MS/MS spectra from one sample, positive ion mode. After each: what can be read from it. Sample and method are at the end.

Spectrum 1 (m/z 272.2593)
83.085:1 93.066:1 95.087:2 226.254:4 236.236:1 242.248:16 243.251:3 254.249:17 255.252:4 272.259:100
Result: The ion is C16H34NO2+. A better scan would help confirm this. (p = 0.95). tR 228 s.
Peak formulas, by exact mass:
- 83.085 C6H11+
- 226.254 C15H32N+ (loss of CH2O2)
- 236.236 C16H30N+ (loss of 2 H2O)
- 242.248 C15H32NO+ (loss of CH2O)
- 254.249 C16H32NO+ (loss of H2O)
- 272.259 precursor

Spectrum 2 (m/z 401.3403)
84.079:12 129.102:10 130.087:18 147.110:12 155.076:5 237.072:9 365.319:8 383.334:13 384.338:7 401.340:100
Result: Losses from the precursor: 2 H2O to 365.319. Low-mass fragments fit 130.087 C6H12NO2+. No formula scored well. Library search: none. tR 228 s.

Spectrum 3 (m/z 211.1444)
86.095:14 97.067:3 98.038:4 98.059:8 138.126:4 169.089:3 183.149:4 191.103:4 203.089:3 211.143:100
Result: C11H19N2O2+; most likely C11H18N2O2 as [M+H]+. No structure assigned. tR 228 s.

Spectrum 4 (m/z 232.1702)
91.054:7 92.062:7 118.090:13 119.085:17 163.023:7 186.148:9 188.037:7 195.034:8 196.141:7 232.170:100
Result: Ion formula probably C15H22NO+. tR 223 s.

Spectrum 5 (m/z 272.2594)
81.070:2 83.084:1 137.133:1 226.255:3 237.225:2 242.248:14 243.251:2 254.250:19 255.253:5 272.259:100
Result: The ion is C16H34NO2+. A better scan would help confirm this. tR 227 s.

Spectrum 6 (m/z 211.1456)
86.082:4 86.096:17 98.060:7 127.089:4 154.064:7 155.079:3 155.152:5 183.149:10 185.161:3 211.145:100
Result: The ion is C11H19N2O2+. A better scan would help confirm this. tR 225 s.

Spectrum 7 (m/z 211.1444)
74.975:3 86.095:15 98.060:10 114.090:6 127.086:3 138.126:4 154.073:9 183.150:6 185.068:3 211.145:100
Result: [M+H]+ of C11H18N2O2; a weak lead is Cyclo(proline-leucine), CC(C)CC1NC(=O)C2CCCN2C1=O or something close to it. Likely class: Carboxylic acids and derivatives. (p = 0.61). tR 227 s.
Structure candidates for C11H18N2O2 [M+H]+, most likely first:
- Cyclo(proline-leucine), CC(C)CC1NC(=O)C2CCCN2C1=O (0.61)
- CCCCC1NC(=O)C2CCCN2C1=O (0.04)
- none of these (0.35)
Peak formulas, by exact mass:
- 86.095 C5H12N+
- 98.060 C5H8NO+
- 114.090 C6H12NO+ (loss of C5H7NO)
- 127.086 C6H11N2O+ (loss of C5H8O)
- 154.073 C7H10N2O2+•
- 211.145 precursor

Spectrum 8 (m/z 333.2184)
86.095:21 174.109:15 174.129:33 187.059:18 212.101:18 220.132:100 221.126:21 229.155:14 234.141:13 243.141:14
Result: Ion formula probably C19H29N2O3+. A better scan would help confirm this. tR 222 s.

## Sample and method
Study organism: Homo sapiens
Acquired on: maXis
Medium: tryptic soy broth
Strain: Bacteroides fragilis CL07T12C05
Extract: SPE, 100% methanol elution
Setting: anaerobic
Method: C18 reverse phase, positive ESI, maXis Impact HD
Material: culture supernatant
Study: HMP cultures full set
